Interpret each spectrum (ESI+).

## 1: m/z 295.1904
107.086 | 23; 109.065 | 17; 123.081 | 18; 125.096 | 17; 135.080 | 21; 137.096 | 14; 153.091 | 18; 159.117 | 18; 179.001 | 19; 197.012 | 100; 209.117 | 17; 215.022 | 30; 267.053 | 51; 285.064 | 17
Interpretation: By mass alone: 159.117 C12H15+, 137.096 C9H13O+, 135.080 C9H11O+, 125.096 C8H13O+, 123.081 C8H11O+, 109.065 C7H9O+, 107.086 C8H11+. tR 166 s.

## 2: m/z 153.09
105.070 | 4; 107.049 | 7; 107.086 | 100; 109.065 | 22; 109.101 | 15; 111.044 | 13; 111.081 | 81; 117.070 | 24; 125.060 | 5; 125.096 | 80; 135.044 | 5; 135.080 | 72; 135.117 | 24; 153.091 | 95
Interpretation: By mass alone: 135.080 C9H11O+, 125.096 C8H13O+, 125.060 C7H9O2+, 111.081 C7H11O+, 111.044 C6H7O2+, 109.101 C8H13+, 109.065 C7H9O+, 107.086 C8H11+, 107.049 C7H7O+. tR 160 s.

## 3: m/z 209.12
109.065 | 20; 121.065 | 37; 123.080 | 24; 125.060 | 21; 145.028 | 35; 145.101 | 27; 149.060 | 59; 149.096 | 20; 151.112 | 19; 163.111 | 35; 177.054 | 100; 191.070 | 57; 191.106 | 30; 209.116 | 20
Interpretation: No confident match or formula. tR 158 s.

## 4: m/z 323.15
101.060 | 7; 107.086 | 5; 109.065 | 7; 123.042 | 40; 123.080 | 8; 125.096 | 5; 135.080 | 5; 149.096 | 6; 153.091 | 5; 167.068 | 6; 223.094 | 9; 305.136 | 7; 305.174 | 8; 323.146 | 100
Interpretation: By mass alone: 149.096 C10H13O+, 135.080 C9H11O+, 125.096 C8H13O+, 123.080 C8H11O+, 109.065 C7H9O+, 107.086 C8H11+, 101.060 C5H9O2+. tR 159 s.

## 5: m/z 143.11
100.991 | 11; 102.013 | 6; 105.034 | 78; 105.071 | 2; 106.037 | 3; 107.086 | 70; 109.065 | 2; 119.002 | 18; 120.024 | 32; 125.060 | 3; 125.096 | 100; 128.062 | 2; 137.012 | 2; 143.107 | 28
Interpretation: No confident match or formula. tR 170 s.

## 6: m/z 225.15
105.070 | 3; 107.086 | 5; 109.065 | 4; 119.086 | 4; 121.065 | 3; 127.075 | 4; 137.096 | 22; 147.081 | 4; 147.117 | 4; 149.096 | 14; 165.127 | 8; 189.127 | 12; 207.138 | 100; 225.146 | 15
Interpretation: By mass alone: 149.096 C10H13O+, 137.096 C9H13O+. tR 161 s.

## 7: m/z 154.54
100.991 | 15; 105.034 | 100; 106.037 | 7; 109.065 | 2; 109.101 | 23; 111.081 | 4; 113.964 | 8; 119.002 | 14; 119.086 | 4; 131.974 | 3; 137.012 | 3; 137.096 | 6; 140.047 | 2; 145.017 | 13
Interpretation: No annotation. tR 169 s.

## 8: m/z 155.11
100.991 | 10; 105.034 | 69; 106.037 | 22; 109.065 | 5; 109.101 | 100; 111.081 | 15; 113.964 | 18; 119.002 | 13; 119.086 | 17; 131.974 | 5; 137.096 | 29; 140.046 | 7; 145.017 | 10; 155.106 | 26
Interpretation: Unassigned. tR 169 s.

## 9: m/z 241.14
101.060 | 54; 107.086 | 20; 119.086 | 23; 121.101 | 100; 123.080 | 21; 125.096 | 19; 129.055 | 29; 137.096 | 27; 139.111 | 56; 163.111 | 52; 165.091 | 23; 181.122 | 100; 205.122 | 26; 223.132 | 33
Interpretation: By mass alone: 101.060 C5H9O2+. tR 168 s.

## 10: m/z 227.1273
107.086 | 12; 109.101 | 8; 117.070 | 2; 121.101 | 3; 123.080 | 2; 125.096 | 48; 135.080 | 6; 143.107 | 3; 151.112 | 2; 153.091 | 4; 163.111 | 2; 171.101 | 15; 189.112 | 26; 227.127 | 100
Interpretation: By mass alone: 143.107 C8H15O2+, 135.080 C9H11O+, 125.096 C8H13O+, 109.101 C8H13+, 107.086 C8H11+. tR 160 s.

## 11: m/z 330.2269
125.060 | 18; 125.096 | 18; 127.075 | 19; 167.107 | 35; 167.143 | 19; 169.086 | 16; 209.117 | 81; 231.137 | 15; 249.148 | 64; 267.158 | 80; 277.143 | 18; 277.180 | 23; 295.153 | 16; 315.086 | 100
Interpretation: By mass alone: 167.143 C11H19O+, 127.075 C7H11O2+, 125.096 C8H13O+, 125.060 C7H9O2+. tR 164 s.

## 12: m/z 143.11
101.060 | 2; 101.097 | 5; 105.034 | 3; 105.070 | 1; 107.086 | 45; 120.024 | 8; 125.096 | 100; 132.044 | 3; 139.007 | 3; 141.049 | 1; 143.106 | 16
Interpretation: Unassigned. tR 163 s.

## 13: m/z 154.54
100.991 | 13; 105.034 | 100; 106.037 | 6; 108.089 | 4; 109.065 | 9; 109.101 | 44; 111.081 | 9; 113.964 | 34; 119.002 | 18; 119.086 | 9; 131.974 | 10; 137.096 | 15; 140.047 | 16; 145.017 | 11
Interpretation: Unknown. tR 162 s.

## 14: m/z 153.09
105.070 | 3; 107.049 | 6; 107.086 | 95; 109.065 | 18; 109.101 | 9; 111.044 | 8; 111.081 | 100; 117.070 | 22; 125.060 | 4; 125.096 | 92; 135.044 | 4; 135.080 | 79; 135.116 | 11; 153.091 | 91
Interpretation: By mass alone: 135.080 C9H11O+, 125.096 C8H13O+, 111.081 C7H11O+, 111.044 C6H7O2+, 109.101 C8H13+, 109.065 C7H9O+, 107.086 C8H11+, 107.049 C7H7O+. tR 165 s.

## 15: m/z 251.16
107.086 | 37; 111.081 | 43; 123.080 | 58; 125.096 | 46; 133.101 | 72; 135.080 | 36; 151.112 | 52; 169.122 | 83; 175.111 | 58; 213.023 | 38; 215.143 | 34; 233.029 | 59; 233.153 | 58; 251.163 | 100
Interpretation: By mass alone: 169.122 C10H17O2+, 125.096 C8H13O+, 111.081 C7H11O+. tR 160 s.

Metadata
The study covers: Homo sapiens, Felis catus
Instrument: qExactive
Extract: 70% methanol swab extract
Method: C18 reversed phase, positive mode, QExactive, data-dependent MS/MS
Data set: Fermentation Festival Samples GNPS
